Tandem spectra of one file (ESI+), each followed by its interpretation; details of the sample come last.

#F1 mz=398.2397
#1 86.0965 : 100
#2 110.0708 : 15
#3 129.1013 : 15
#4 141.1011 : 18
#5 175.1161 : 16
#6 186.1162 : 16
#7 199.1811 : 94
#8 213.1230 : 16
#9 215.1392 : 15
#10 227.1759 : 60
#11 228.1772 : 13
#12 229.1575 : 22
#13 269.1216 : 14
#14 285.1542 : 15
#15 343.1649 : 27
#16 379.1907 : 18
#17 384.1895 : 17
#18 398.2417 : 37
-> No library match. Formula: undetermined. Small ions: 110.0708 C5H8N3+, 86.0965 C5H12N+. Often a marker: 86.0965 (leucine or isoleucine immonium); isomers are possible. It comes off at 2.1 min.

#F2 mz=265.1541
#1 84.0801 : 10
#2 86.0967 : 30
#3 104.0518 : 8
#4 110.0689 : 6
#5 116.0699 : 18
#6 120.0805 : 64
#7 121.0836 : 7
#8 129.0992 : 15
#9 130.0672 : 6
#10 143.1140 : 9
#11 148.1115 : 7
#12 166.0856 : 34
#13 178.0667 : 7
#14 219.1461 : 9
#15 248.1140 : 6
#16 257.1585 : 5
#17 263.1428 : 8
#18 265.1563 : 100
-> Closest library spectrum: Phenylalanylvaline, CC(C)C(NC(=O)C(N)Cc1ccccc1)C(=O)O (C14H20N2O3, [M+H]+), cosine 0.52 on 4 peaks; too weak to name it. Formula candidates: C14H21N2O3+ (48% of fragment height). Top candidate: [M+H]+ of C14H20N2O3. Assuming C14H21N2O3+: fragments: 166.0856 C9H12NO2+, 148.1115 C10H14N+, 120.0805 C8H10N+, 116.0699 C5H10NO2+, 86.0967 C5H12N+, 84.0801 C5H10N+. It comes off at 2.1 min.

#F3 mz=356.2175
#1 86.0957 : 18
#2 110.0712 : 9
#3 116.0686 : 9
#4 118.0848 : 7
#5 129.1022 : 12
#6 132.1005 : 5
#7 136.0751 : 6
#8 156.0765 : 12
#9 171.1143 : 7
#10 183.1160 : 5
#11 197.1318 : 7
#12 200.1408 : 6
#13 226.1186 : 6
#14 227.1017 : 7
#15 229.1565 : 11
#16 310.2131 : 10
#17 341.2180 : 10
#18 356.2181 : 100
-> Ion formula probably C17H30N3O5+. It comes off at 2.0 min.
Peak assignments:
  86.0957 C5H12N+
  110.0712 C5H8N3+
  129.1022 C6H13N2O+
  136.0751 C8H10NO+
  156.0765 C6H10N3O2+
  183.1160 C14H15+
  197.1318 C15H17+
  226.1186 C10H16N3O3+
  227.1017 C10H15N2O4+
  229.1565 C14H19N3+•
  310.2131 C16H28N3O3+
  356.2181 C17H30N3O5+ precursor

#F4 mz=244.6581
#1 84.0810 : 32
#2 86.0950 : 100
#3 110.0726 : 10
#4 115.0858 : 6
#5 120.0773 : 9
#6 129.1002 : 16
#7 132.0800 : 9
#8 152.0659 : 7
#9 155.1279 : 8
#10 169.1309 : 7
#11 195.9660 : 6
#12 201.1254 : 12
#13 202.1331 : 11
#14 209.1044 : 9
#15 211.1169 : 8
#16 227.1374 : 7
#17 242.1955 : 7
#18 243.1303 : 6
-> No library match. Formula: undetermined. It comes off at 2.0 min.

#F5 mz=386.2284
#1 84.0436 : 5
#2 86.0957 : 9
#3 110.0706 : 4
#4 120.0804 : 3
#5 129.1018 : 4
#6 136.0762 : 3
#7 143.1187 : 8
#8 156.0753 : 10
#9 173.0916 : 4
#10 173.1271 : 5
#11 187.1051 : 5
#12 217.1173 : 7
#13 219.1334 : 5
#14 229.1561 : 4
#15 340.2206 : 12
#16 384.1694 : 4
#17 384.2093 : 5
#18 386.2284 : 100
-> Ion formula probably C18H32N3O6+. A better scan would help confirm this. It comes off at 2.0 min.

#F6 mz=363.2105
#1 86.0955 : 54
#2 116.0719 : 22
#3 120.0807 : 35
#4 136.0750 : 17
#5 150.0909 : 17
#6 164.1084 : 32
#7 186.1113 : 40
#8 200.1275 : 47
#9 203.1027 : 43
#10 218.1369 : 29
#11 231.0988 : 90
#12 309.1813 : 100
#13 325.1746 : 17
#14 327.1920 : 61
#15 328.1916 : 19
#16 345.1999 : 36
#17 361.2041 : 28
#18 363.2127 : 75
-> Ion formula probably C16H31N2O7+. A better scan would help confirm this. It comes off at 1.9 min.
Peak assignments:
  86.0955 C5H12N+
  120.0807 C8H10N+
  136.0750 C8H10NO+
  150.0909 C9H12NO+
  186.1113 C9H16NO3+
  200.1275 C10H18NO3+
  203.1027 C8H15N2O4+
  309.1813 C16H25N2O4+
  327.1920 C16H27N2O5+
  363.2127 C16H31N2O7+ precursor

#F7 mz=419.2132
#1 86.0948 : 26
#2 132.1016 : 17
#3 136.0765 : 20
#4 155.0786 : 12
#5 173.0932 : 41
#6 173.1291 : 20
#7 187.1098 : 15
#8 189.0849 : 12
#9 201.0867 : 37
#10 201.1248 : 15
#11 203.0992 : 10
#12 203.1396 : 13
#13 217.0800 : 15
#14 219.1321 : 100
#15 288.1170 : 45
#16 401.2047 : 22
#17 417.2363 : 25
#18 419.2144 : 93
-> Ion formula probably C17H31N4O8+. A better scan would help confirm this. It comes off at 1.9 min.

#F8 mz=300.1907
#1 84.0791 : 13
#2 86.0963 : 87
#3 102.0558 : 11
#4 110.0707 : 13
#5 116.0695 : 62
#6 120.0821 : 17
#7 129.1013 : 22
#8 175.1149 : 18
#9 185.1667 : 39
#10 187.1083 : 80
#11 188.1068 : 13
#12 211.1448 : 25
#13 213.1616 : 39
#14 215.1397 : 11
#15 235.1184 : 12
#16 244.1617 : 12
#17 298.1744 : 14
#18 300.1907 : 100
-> Ion formula probably C14H26N3O4+. A better scan would help confirm this. It comes off at 1.8 min.
Chance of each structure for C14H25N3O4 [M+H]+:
  Leu-Ala-Pro, CC(C)CC(N)C(=O)NC(C)C(=O)N1CCCC1C(=O)O (0.14)
  Ile-Pro-Ala, CCC(C)C(N)C(=O)N1CCCC1C(=O)NC(C)C(=O)O (0.04)
  Ile-Ala-Pro, CCC(C)C(N)C(=O)NC(C)C(=O)N1CCCC1C(=O)O (0.04)
  Leu-Pro-Ala, CC(C)CC(N)C(=O)N1CCCC1C(=O)NC(C)C(=O)O (0.04)
  not listed (0.74)
Peak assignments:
  86.0963 C5H12N+
  102.0558 C4H8NO2+
  110.0707 C5H8N3+
  116.0695 C5H10NO2+
  129.1013 C6H13N2O+
  187.1083 C8H15N2O3+
  188.1068 C12H14NO+
  211.1448 C11H19N2O2+
  215.1397 C10H19N2O3+
  300.1907 C14H26N3O4+ precursor

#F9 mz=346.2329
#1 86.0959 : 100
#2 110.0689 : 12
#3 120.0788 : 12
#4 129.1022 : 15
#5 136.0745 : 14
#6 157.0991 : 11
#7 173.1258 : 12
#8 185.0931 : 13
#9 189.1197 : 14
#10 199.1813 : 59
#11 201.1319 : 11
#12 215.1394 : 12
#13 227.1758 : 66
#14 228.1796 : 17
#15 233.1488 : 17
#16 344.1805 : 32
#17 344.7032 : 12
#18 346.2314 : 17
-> Ion C16H32N3O5+, likely [M+H]+ of C16H31N3O5; structure open. Likely class: Polypeptides. A better scan would help confirm this. It comes off at 2.0 min.
Peak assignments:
  86.0959 C5H12N+
  129.1022 C6H13N2O+
  199.1813 C11H23N2O+
  215.1394 C10H19N2O3+
  227.1758 C12H23N2O2+
  233.1488 C10H21N2O4+
  346.2314 C16H32N3O5+ precursor

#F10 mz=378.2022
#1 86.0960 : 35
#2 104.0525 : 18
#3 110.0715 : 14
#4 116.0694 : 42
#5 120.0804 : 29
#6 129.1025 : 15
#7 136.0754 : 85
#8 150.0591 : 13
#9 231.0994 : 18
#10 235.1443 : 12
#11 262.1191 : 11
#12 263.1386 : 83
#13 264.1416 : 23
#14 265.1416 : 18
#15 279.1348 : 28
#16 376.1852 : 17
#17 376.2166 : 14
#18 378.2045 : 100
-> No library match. Formula: undetermined. Small ions: 136.0754 C8H10NO+, 129.1025 C6H13N2O+, 120.0804 C8H10N+, 110.0715 C5H8N3+, 86.0960 C5H12N+. Often a marker: 136.0754 (tyrosine immonium), 120.0804 (phenylalanine immonium), 110.0715 (histidine immonium); isomers are possible. It comes off at 2.0 min.

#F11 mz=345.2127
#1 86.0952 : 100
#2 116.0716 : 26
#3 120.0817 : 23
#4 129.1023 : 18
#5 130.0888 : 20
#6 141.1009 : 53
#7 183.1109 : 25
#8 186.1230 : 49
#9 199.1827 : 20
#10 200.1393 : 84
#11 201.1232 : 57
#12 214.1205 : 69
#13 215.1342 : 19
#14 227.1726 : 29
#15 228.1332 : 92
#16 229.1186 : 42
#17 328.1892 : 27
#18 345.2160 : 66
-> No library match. Formula: undetermined. Small ions: 129.1023 C6H13N2O+. It comes off at 2.1 min.

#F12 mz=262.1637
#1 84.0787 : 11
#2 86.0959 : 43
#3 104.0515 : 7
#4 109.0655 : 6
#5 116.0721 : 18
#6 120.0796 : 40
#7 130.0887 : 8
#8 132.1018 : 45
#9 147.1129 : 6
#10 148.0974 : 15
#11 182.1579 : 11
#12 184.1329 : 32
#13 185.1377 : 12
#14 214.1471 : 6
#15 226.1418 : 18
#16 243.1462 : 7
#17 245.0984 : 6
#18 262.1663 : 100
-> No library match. Formula: undetermined. Mass differences fit 2 H2O to 226.1418. Small ions: 132.1018 C6H14NO2+, 86.0959 C5H12N+. Often a marker: 86.0959 (leucine or isoleucine immonium); isomers are possible. It comes off at 2.2 min.

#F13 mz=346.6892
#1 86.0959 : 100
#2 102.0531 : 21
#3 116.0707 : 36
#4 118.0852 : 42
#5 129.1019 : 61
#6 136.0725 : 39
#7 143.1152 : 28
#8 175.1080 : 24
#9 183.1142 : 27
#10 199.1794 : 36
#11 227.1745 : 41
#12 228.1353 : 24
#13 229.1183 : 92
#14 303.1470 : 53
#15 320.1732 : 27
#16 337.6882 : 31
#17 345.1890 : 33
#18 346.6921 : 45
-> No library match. Formula: undetermined. Small ions: 129.1019 C6H13N2O+, 116.0707 C5H10NO2+, 86.0959 C5H12N+. Often a marker: 86.0959 (leucine or isoleucine immonium); isomers are possible. It comes off at 2.0 min.

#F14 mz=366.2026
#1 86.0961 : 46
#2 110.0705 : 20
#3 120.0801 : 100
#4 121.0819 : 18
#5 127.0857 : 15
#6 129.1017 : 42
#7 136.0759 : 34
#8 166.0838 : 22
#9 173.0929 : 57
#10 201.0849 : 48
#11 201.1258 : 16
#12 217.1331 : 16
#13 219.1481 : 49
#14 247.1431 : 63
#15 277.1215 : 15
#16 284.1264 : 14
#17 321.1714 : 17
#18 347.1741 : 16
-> Ion C18H28N3O5+, likely [M+H]+ of C18H27N3O5; structure open. A better scan would help confirm this. It comes off at 2.1 min.
Chance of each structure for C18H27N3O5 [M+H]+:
  Leu-Ser-Phe, CC(C)CC(N)C(=O)NC(CO)C(=O)NC(Cc1ccccc1)C(=O)O (0.06)
  Ile-Tyr-Ala, CCC(C)C(N)C(=O)NC(Cc1ccc(O)cc1)C(=O)NC(C)C(=O)O (0.06)
  Tyr-Leu-Ala, CC(C)CC(NC(=O)C(N)Cc1ccc(O)cc1)C(=O)NC(C)C(=O)O (0.04)
  Leu-Tyr-Ala, CC(C)CC(N)C(=O)NC(Cc1ccc(O)cc1)C(=O)NC(C)C(=O)O (0.04)
  not listed (0.80)
Peak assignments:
  86.0961 C5H12N+
  110.0705 C5H8N3+
  120.0801 C8H10N+
  127.0857 C6H11N2O+
  129.1017 C6H13N2O+
  136.0759 C8H10NO+
  173.0929 C7H13N2O3+
  201.1258 C12H15N3+•
  217.1331 C13H17N2O+
  219.1481 C13H19N2O+
  247.1431 C14H19N2O2+

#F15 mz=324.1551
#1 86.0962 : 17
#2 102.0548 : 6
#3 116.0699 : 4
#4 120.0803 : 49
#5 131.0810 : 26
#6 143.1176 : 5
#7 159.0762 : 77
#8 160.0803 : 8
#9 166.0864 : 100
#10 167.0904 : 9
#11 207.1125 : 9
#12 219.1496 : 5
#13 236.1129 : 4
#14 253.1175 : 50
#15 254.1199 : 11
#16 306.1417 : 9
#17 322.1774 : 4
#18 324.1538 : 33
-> [M+H]+ of C15H21N3O5; probably Ala-Ser-Phe, CC(N)C(=O)NC(CO)C(=O)NC(Cc1ccccc1)C(=O)O or a near isomer. It comes off at 1.9 min.
Chance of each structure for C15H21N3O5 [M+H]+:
  Ala-Ser-Phe, CC(N)C(=O)NC(CO)C(=O)NC(Cc1ccccc1)C(=O)O (0.73)
  not listed (0.27)
Peak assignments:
  86.0962 C5H12N+
  102.0548 C4H8NO2+
  116.0699 C5H10NO2+
  120.0803 C8H10N+
  131.0810 C5H11N2O2+
  143.1176 C7H15N2O+
  159.0762 C6H11N2O3+
  166.0864 C9H12NO2+
  207.1125 C11H15N2O2+
  219.1496 C13H19N2O+
  253.1175 C12H17N2O4+
  324.1538 C15H22N3O5+ precursor

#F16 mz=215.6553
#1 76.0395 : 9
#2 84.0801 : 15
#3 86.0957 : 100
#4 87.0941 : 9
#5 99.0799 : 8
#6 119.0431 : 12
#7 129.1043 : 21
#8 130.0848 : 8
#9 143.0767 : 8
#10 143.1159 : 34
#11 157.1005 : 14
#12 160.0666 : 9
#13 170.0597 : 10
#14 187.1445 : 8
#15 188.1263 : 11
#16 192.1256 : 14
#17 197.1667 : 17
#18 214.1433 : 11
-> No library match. Formula: undetermined. It comes off at 2.0 min.

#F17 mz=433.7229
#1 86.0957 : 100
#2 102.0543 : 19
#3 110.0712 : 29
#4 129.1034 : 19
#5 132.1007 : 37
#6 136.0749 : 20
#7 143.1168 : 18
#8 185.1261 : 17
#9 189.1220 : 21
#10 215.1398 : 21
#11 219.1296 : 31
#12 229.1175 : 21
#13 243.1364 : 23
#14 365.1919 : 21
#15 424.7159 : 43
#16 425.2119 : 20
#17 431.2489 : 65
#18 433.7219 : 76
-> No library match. Formula: undetermined. Small ions: 110.0712 C5H8N3+, 102.0543 C4H8NO2+, 86.0957 C5H12N+. Often a marker: 110.0712 (histidine immonium), 86.0957 (leucine or isoleucine immonium); isomers are possible. It comes off at 2.1 min.

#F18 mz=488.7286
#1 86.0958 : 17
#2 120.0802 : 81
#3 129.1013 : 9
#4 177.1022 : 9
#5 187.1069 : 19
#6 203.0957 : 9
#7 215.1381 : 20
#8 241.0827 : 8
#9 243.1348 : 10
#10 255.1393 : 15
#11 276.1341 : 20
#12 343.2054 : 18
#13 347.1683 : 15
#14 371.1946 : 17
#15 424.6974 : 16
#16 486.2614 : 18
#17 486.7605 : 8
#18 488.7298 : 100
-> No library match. Formula: undetermined. Small ions: 120.0802 C8H10N+, 86.0958 C5H12N+. Often a marker: 120.0802 (phenylalanine immonium), 86.0958 (leucine or isoleucine immonium); isomers are possible. It comes off at 2.0 min.

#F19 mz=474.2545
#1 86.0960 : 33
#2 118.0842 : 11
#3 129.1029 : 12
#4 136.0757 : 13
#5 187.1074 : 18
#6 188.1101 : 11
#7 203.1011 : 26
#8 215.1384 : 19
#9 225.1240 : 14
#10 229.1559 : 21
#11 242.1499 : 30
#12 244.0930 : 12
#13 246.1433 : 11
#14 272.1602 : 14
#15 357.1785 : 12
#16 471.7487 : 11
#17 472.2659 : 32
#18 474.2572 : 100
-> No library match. Formula: undetermined. Small ions: 136.0757 C8H10NO+, 86.0960 C5H12N+. Often a marker: 136.0757 (tyrosine immonium), 86.0960 (leucine or isoleucine immonium); isomers are possible. It comes off at 2.0 min.

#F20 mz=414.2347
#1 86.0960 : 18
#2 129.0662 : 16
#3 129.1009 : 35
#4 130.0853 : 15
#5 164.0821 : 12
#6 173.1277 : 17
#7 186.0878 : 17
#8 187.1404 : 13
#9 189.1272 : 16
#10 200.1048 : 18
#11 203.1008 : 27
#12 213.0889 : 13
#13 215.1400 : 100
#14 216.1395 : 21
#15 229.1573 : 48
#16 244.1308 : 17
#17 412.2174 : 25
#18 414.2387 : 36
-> Ion C18H32N5O6+, likely [M+H]+ of C18H31N5O6; structure open. A better scan would help confirm this. It comes off at 1.9 min.
Peak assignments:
  86.0960 C5H12N+
  129.0662 C5H9N2O2+
  130.0853 C6H12NO2+
  164.0821 C8H10N3O+
  173.1277 C8H17N2O2+
  186.0878 C7H12N3O3+
  189.1272 C13H17O+
  213.0889 C12H11N3O+•
  229.1573 C14H19N3+•
  414.2387 C18H32N5O6+ precursor

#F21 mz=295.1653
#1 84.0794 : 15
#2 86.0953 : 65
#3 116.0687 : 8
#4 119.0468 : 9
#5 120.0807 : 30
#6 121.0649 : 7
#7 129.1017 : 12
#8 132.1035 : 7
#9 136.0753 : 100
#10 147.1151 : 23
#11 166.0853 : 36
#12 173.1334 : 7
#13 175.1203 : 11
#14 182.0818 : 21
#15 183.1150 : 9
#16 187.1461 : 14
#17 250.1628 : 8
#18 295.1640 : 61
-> [M+H]+ of C15H22N2O4; a weak lead is H-Tyr-Leu-OH, CC(C)CC(NC(=O)C(N)Cc1ccc(O)cc1)C(=O)O or something close to it. A better scan would help confirm this. It comes off at 1.9 min.
Chance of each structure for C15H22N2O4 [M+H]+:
  H-Leu-Tyr-OH, CC(C)CC(N)C(=O)NC(Cc1ccc(O)cc1)C(=O)O (0.29)
  H-Tyr-Leu-OH, CC(C)CC(NC(=O)C(N)Cc1ccc(O)cc1)C(=O)O (0.10)
  H-Tyr-Ile-OH, CCC(C)C(NC(=O)C(N)Cc1ccc(O)cc1)C(=O)O (0.07)
  CCCCC(NC(=O)C(N)Cc1ccc(O)cc1)C(=O)O (0.03)
  not listed (0.51)
Peak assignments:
  120.0807 C8H10N+
  121.0649 C8H9O+
  129.1017 C6H13N2O+
  136.0753 C8H10NO+
  166.0853 C9H12NO2+
  182.0818 C9H12NO3+
  295.1640 C15H23N2O4+ precursor

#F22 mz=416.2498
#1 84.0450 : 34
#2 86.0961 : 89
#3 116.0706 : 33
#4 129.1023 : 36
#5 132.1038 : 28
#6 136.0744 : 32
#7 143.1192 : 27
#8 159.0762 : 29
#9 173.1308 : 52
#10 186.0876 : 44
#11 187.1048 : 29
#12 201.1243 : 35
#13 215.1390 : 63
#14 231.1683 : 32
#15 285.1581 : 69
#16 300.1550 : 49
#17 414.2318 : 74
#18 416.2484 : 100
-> Ion formula probably C18H34N5O6+. A better scan would help confirm this. It comes off at 2.2 min.
Peak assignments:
  84.0450 C4H6NO+
  86.0961 C5H12N+
  116.0706 C5H10NO2+
  129.1023 C6H13N2O+
  136.0744 C6H8N4+•
  159.0762 C6H11N2O3+
  186.0876 C7H12N3O3+
  215.1390 C10H19N2O3+
  285.1581 C15H19N5O+•
  300.1550 C13H22N3O5+
  416.2484 C18H34N5O6+ precursor

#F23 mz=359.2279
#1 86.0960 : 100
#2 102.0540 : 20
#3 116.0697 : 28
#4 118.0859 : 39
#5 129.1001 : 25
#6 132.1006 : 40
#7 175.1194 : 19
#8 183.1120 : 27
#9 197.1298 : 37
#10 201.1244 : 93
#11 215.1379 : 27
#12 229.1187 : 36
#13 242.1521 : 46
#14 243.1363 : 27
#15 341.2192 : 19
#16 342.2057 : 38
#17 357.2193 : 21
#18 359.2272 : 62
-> Ion C16H31N4O5+, likely [M+H]+ of C16H30N4O5; structure open. It comes off at 2.2 min.
Peak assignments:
  86.0960 C5H12N+
  102.0540 C4H8NO2+
  116.0697 C5H10NO2+
  118.0859 C5H12NO2+
  175.1194 C6H15N4O2+
  183.1120 C9H15N2O2+
  215.1379 C10H19N2O3+
  229.1187 C10H17N2O4+
  242.1521 C14H18N4+•
  243.1363 C14H17N3O+•
  341.2192 C16H29N4O4+
  359.2272 C16H31N4O5+ precursor

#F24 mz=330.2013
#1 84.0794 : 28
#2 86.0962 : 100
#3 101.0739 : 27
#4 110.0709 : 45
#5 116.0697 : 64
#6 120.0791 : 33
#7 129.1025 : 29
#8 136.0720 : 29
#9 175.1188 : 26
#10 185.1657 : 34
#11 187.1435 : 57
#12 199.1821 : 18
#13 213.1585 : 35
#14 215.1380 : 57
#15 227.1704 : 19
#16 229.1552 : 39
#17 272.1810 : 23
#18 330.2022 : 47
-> Ion formula probably C15H28N3O5+. It comes off at 2.0 min.
Chance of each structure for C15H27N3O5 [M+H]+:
  Ile-Thr-Pro, CCC(C)C(N)C(=O)NC(C(=O)N1CCCC1C(=O)O)C(C)O (0.10)
  Thr-Ile-Pro, CCC(C)C(NC(=O)C(N)C(C)O)C(=O)N1CCCC1C(=O)O (0.10)
  Thr-Leu-Pro, CC(C)CC(NC(=O)C(N)C(C)O)C(=O)N1CCCC1C(=O)O (0.07)
  not listed (0.73)
Peak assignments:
  86.0962 C5H12N+
  110.0709 C5H8N3+
  116.0697 C5H10NO2+
  129.1025 C6H13N2O+
  136.0720 C3H10N3O3+
  187.1435 C9H19N2O2+
  215.1380 C10H19N2O3+
  229.1552 C11H21N2O3+
  330.2022 C15H28N3O5+ precursor

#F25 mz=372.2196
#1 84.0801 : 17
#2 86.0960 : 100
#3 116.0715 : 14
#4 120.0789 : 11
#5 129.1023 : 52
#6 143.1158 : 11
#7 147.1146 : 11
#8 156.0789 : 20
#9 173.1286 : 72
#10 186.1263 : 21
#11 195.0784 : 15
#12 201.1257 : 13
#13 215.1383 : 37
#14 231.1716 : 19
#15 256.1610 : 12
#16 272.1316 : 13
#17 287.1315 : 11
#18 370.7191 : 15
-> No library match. Formula: undetermined. Small ions: 129.1023 C6H13N2O+, 86.0960 C5H12N+, 84.0801 C5H10N+. Often a marker: 86.0960 (leucine or isoleucine immonium), 84.0801 (lysine or pipecolate immonium); isomers are possible. It comes off at 2.2 min.

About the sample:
Sample origin: Mus musculus
Acquired on: maXis
Study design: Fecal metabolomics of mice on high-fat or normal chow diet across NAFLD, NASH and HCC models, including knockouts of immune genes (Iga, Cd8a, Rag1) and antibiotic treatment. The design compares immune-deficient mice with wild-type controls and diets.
Material: feces
Extract: ethanol-water (9:1)
Health: HCC
Strain: C57Bl/6
Time: 11 months
Method: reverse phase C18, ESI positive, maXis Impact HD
Treatment: high-fat diet
Antibiotics: none
Data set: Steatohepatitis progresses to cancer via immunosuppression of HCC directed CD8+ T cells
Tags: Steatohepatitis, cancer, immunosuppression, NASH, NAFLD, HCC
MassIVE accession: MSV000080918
